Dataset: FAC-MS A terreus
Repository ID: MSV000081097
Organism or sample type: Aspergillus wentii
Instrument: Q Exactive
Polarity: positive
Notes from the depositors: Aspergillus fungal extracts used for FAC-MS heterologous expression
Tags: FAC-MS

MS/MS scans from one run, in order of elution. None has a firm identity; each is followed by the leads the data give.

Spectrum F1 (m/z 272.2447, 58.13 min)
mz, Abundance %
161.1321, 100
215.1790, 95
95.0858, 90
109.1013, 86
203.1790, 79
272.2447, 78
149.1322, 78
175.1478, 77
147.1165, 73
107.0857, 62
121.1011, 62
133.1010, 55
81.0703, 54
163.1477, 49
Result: No confident formula. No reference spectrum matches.

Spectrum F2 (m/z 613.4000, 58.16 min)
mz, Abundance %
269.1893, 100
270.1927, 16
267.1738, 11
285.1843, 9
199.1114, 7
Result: No confident formula. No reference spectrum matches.

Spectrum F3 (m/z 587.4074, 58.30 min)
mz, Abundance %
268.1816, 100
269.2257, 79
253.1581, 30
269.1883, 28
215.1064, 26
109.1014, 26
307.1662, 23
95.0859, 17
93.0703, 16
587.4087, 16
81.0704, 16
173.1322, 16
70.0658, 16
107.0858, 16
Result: Small ions: 173.1322 C13H17+, 109.1014 C8H13+, 107.0858 C8H11+. No confident formula. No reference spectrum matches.

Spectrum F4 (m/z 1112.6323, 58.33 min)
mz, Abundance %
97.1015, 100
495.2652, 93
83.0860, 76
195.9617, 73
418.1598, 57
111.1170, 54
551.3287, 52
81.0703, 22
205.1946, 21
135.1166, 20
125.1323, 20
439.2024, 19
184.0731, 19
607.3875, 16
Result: Small ions: 135.1166 C10H15+, 125.1323 C9H17+, 111.1170 C8H15+, 97.1015 C7H13+. No confident formula. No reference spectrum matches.

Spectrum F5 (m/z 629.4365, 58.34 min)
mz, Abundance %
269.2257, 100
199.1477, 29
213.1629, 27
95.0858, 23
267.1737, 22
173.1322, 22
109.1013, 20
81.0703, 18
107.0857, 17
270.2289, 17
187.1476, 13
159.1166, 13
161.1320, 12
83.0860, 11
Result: Small ions: 173.1322 C13H17+, 161.1320 C12H17+, 159.1166 C12H15+, 109.1013 C8H13+, 107.0857 C8H11+, 95.0858 C7H11+. No confident formula. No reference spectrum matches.

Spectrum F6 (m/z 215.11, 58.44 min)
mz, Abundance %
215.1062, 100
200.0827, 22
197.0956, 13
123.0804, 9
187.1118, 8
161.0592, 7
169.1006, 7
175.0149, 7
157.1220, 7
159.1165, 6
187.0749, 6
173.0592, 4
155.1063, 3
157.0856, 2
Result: Small ions: 157.1220 C9H17O2+, 155.1063 C9H15O2+, 123.0804 C8H11O+. No confident formula. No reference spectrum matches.

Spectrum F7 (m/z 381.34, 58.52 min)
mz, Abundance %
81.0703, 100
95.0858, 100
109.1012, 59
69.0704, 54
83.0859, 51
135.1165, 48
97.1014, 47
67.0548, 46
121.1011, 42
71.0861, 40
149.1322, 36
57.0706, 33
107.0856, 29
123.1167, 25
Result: Small ions: 149.1322 C11H17+, 135.1165 C10H15+, 123.1167 C9H15+, 109.1012 C8H13+, 107.0856 C8H11+, 97.1014 C7H13+, 95.0858 C7H11+. No confident formula. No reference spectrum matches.

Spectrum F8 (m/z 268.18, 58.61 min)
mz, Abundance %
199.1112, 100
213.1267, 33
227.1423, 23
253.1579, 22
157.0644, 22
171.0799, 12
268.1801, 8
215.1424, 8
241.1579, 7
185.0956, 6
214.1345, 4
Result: No confident formula. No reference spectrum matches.
